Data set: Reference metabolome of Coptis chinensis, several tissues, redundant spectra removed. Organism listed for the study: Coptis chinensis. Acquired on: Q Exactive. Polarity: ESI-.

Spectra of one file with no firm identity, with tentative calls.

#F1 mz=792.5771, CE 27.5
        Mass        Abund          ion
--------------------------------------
    297.2438          100  C18H33O3-
    255.2333           36  C16H31O2-
    480.3100           26 C23H47NO7P-
    279.2331           14  C18H31O2-
    152.9959            8   C3H6O5P-
    792.5809            6 C42H83NO10P- (precursor)
    169.1231            5  C10H17O2-
     78.9590            4
    224.0689            3
    295.2289            2
Result: Tentative composition C42H83NO10P-. Likely class: Glycerophospholipids. Estimated probability 0.78.

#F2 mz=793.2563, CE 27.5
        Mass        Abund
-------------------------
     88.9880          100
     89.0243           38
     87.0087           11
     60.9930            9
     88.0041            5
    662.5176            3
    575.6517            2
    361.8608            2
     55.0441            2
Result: Fragments with one fitting formula: 89.0243 C3H5O3-, 87.0087 C3H3O3-. Commonly read as 89.0243 (lactate), though other structures fit.

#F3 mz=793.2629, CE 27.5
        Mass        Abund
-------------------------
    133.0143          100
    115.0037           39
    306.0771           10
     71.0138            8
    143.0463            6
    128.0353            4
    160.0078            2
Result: Fragments with one fitting formula: 143.0463 C5H7N2O3-, 115.0037 C4H3O4-, 71.0138 C3H3O2-.

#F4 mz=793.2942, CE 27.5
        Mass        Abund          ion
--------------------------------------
    469.1720          100 C22H29O11-
    695.2567           45 C33H43O16-
    180.0430           33   C9H8O4-•
    195.0666           31  C10H11O4-
     59.0139           29    C2H3O2-
    205.0508           25   C11H9O4-
    165.0195           16    C8H5O4-
     89.0244           15    C3H5O3-
     71.0139           14    C3H3O2-
    207.0305           12   C10H7O5-
    163.0400           11    C9H7O3-
    101.0245           10    C4H5O3-
    647.2361           10 C32H39O14-
    345.2287            9  C18H33O6-
    289.1085            9  C16H17O5-
    190.0273            9
    164.0482            7
    793.2984            7 C38H49O18- (precursor)
    225.0770            7  C11H13O5-
    223.0619            7  C11H11O5-
    210.0533            7
    567.2090            6 C27H35O13-
    113.0244            6    C5H5O3-
    166.0275            5
    135.0451            5    C8H7O2-
    179.0352            5    C9H7O4-
    274.0855            5
    115.0398            3
    222.0529            2
    149.0250            2
    293.1029            2
    177.0559            2
    183.0674            2
Result: Tentative composition C38H49O18-. Estimated probability 0.77.

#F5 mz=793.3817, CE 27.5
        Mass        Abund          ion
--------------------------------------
    227.1079          100  C15H15O2-
    659.3259           42  C39H47O9-
     59.0138           32    C2H3O2-
    733.3600           24 C42H53O11-
    301.1455           10  C18H21O4-
    152.9953            5
     78.9589            3
    357.1678            3
    760.1263            3
    197.1864            2
    134.0415            2
    283.1340            2
     82.9064            2
Result: Tentative composition C44H57O13-. Estimated probability 0.66.

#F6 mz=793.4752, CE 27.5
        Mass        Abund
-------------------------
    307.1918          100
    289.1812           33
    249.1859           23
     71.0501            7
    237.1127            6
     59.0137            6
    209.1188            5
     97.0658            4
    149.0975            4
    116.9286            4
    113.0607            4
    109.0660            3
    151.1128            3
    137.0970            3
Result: Fragments with one fitting formula: 71.0501 C4H7O-, 59.0137 C2H3O2-.

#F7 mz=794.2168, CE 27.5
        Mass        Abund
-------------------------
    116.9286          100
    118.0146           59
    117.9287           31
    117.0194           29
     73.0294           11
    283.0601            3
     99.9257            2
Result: Fragments with one fitting formula: 117.0194 C4H5O4-, 73.0294 C3H5O2-.

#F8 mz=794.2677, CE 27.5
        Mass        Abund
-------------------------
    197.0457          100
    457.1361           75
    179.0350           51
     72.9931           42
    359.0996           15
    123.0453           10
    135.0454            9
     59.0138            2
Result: Fragments with one fitting formula: 123.0453 C7H7O2-, 72.9931 C2HO3-.

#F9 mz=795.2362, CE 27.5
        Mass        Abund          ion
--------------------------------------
    173.0456          100    C7H9O5-
    353.0882           85  C16H17O9-
    179.0350           84    C9H7O4-
    191.0562           48   C7H11O6-
    135.0453           38    C8H7O2-
    161.0244           27    C9H5O3-
    441.1413           25 C20H25O11-
    335.0755           13
     93.0343           11     C6H5O-
    155.0349            8    C7H7O4-
    795.2460            8
    111.0448            7    C6H7O2-
     71.0137            4
    137.0249            3
     59.0138            3
    134.0372            2
    101.0244            2
Result: Tentative composition C36H43O20-. Estimated probability 0.85.

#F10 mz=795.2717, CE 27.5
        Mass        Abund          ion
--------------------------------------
    511.1824          100 C24H31O12-
    205.0509           79   C11H9O4-
    190.0274           42  C10H6O4-•
     59.0138           40    C2H3O2-
    101.0244           17    C4H5O3-
     71.0137           15    C3H3O2-
    164.0478           13   C9H8O3-•
    223.0620            9  C11H11O5-
     89.0242            9    C3H5O3-
    451.1618            8 C22H27O10-
     73.0294            8    C3H5O2-
    163.0398            8    C9H7O3-
    589.3376            7
    113.0245            5    C5H5O3-
    427.2844            5  C27H39O4-
    505.1718            5 C25H29O11-
    222.0531            4
    135.0451            4
     96.9598            4
     85.0295            3
    274.1586            3
    469.1721            3
    149.0252            3
    179.0706            3
    501.0057            3
    183.0662            2
    647.2870            2
    445.1502            2
    461.1820            2
    119.0351            2
    217.1238            2
     92.0610            2
Result: Tentative composition C37H47O19-. Estimated probability 0.58.

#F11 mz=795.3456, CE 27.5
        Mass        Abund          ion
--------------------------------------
    795.3457          100 C39H55O17- (precursor)
    193.0506           94   C10H9O4-
    165.0556           79    C9H9O3-
    134.0373           54   C8H6O2-•
    389.1247           46  C20H21O8-
    599.2712           28 C29H43O13-
    150.0323           27   C8H6O3-•
    341.1031           25  C19H17O6-
    282.0894           24 C17H14O4-•
    178.0271           23   C9H6O4-•
    149.0606           22    C9H9O2-
    195.0660           16  C10H11O4-
    175.0398           16   C10H7O3-
    121.0294            7    C7H5O2-
    164.0478            7
    250.0635            6
    149.0243            6    C8H5O3-
    180.0423            6
    267.0663            5  C16H11O4-
    254.0959            3
    160.0160            2
    135.0455            2
    389.0776            2
Result: Tentative composition C39H55O17-. Estimated probability 0.58.

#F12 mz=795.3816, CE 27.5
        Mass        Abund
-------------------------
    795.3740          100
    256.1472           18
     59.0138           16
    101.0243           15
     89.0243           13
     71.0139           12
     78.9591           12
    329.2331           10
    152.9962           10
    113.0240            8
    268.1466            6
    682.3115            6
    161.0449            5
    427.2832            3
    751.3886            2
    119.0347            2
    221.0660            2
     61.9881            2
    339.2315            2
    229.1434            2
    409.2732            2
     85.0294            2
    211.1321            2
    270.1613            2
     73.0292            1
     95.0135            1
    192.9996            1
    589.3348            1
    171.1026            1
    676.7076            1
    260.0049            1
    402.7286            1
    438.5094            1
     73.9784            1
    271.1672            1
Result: Fragments with one fitting formula: 171.1026 C9H15O3-, 113.0240 C5H5O3-, 101.0243 C4H5O3-, 95.0135 C5H3O2-, 89.0243 C3H5O3-, 85.0294 C4H5O2-, 73.0292 C3H5O2-, 71.0139 C3H3O2-, 59.0138 C2H3O2-. Commonly read as 113.0240 (hexuronic acid or hexose fragment), 89.0243 (lactate), though other structures fit.

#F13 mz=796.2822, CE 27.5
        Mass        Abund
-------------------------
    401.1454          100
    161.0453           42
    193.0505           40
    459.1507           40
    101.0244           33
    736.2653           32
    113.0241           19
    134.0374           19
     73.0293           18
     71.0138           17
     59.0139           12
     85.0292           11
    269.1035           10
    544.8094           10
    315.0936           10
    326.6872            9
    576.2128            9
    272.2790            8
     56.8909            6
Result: Fragments with one fitting formula: 113.0241 C5H5O3-, 101.0244 C4H5O3-, 85.0292 C4H5O2-, 73.0293 C3H5O2-, 71.0138 C3H3O2-, 59.0139 C2H3O2-. Commonly read as 113.0241 (hexuronic acid or hexose fragment), though other structures fit.

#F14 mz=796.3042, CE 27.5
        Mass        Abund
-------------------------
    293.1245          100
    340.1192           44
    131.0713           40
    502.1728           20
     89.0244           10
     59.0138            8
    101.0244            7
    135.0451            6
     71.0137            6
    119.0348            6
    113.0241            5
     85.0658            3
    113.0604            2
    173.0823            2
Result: Fragments with one fitting formula: 131.0713 C6H11O3-, 101.0244 C4H5O3-, 89.0244 C3H5O3-, 71.0137 C3H3O2-, 59.0138 C2H3O2-.

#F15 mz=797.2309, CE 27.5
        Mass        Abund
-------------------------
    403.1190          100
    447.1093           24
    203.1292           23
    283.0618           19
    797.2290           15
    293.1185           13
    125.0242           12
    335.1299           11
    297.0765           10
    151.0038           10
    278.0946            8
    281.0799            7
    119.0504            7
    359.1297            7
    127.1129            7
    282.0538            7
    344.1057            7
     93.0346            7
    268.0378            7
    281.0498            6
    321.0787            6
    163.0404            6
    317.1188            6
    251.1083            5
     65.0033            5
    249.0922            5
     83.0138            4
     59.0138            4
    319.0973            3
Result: Fragments with one fitting formula: 127.1129 C8H15O-, 125.0242 C6H5O3-, 93.0346 C6H5O-.
